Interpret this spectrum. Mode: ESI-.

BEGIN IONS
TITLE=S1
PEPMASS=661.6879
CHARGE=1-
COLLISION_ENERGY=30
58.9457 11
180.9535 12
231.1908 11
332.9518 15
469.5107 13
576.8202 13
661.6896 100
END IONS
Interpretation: Likely inorganic or metal-containing ion. (p = 0.65). Retention 27.7 min.

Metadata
Sample origin: Homo sapiens
Instrument: Thermo Q Exactive Orbitrap
Material: pancreatic cancer cells
Extract: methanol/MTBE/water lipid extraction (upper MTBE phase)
Strain: MiaPaCa-2
Sample: chromatography: Reversed phase; Cadenza CD-C18 HPLC column (3.0 μm) 2.0 mm i.d. x 150 mm length (Imtakt, CD025)
Title: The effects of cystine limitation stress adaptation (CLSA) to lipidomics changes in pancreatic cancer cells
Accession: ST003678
